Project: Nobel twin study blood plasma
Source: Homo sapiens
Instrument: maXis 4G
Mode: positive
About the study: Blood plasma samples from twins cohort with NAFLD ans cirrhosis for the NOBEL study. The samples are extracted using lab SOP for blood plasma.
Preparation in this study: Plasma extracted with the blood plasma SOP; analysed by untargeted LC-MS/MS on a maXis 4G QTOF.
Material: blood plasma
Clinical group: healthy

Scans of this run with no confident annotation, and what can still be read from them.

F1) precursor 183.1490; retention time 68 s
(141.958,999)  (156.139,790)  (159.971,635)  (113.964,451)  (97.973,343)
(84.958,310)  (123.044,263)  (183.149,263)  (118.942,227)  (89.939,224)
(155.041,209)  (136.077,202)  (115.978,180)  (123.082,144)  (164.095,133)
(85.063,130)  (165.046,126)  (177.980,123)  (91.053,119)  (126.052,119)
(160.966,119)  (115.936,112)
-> Likely inorganic or metal-containing ion. This scan alone may not settle the call. Estimated probability 0.78.

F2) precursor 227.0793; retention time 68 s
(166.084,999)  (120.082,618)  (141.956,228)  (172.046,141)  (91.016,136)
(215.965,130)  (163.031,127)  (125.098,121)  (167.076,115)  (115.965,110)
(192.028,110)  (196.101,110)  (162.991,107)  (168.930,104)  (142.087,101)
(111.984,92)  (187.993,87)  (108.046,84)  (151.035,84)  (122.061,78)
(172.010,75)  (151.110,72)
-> The ion is C11H12N2NaO2+. Another ion of the same compound would help confirm this. Some main peaks are unassigned, so the spectrum may be mixed.

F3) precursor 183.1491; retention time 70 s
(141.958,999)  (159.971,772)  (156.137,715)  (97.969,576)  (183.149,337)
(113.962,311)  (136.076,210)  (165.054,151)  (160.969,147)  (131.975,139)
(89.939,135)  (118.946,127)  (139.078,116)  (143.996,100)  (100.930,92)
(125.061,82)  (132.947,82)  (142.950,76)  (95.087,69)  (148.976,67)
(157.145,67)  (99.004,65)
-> Likely inorganic or metal-containing ion. This scan alone may not settle the call. Estimated probability 0.78.

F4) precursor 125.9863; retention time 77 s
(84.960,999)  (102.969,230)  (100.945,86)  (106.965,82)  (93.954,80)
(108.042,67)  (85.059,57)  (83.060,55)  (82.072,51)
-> Likely calcium adduct ion: CaC3H4NO2+. Estimated probability 0.65.

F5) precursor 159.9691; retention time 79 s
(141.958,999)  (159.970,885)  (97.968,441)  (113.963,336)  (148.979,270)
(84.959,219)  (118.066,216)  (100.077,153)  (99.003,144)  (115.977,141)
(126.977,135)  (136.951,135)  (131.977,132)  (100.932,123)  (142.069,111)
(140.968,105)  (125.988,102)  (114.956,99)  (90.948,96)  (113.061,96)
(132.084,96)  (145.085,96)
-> Likely inorganic or metal-containing ion. Estimated probability 0.65.

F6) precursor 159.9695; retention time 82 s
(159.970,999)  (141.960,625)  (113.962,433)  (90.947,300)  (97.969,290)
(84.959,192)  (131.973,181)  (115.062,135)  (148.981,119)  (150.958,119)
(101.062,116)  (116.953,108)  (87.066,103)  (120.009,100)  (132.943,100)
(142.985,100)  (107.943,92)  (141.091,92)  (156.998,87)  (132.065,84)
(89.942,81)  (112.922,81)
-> Likely inorganic or metal-containing ion. Estimated probability 0.65.

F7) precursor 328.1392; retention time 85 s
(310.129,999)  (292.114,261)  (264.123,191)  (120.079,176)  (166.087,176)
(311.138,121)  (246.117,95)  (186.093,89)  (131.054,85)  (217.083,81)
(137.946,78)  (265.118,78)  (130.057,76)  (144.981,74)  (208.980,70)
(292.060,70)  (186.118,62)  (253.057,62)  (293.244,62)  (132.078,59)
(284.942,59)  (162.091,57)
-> C15H22NO7+; most likely C15H21NO7 as [M+H]+. No structure assigned. Estimated probability 0.84.
Peak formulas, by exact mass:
  310.129 C15H20NO6+ (H2O lost)
  264.123 C14H18NO4+ (CH2O2 + H2O lost)
  166.087 C9H12NO2+ (C6H10O5 lost)
  162.091 C10H12NO+ (C5H10O6 lost)

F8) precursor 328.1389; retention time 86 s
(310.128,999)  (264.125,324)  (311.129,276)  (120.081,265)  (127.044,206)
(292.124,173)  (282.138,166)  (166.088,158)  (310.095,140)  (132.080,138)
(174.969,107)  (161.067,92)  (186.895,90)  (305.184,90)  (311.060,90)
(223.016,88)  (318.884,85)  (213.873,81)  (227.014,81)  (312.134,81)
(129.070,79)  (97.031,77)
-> C15H22NO7+; most likely C15H21NO7 as [M+H]+. No structure assigned.

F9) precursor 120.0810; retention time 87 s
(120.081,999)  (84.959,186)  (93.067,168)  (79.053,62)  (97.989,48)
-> Ion formula probably C8H10N+.

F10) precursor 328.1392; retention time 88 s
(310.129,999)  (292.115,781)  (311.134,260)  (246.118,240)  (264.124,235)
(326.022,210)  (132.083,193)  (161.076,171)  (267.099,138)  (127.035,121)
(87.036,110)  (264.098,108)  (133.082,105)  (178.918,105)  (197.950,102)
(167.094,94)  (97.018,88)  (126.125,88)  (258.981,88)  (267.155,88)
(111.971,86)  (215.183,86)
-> The ion is C15H22NO7+.

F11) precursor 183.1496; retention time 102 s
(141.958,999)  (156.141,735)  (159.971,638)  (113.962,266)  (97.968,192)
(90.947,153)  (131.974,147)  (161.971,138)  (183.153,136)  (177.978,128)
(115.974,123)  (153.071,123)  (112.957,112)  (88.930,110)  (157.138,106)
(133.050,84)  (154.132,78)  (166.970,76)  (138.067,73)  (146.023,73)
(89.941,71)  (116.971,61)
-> Likely inorganic or metal-containing ion. This scan alone may not settle the call. Estimated probability 0.78.

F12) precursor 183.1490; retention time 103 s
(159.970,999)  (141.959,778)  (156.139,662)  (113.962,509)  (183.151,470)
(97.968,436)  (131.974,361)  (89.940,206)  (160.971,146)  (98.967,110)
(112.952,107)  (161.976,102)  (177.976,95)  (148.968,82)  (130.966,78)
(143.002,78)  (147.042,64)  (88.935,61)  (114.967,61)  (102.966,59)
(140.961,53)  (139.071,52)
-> Likely inorganic or metal-containing ion. Estimated probability 0.80.

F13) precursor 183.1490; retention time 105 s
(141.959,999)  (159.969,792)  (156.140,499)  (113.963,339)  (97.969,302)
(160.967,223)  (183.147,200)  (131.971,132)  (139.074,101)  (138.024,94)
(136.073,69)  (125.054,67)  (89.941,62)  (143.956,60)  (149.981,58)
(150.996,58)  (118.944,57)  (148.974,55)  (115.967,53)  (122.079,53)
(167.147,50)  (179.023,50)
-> Likely inorganic or metal-containing ion. This scan alone may not settle the call. Estimated probability 0.78.

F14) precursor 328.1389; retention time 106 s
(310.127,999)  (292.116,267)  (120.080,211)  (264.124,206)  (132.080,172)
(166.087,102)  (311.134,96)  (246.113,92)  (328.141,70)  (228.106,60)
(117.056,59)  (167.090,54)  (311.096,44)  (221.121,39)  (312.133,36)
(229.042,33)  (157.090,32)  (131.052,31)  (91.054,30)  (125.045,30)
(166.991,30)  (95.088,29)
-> C15H22NO7+; most likely C15H21NO7 as [M+H]+. No structure assigned. This scan alone may not settle the call. Estimated probability 0.74.
Peak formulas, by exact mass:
  328.141 C15H22NO7+ precursor
  310.127 C15H20NO6+ (H2O lost)
  264.124 C14H18NO4+ (CH2O2 + H2O lost)
  246.113 C14H16NO3+ (CH6O4 lost)
  166.087 C9H12NO2+ (C6H10O5 lost)

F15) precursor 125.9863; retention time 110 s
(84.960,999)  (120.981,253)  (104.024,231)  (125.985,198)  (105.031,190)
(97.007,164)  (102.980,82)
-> Likely calcium adduct ion: CaC3H4NO2+. This scan alone may not settle the call. Estimated probability 0.88.
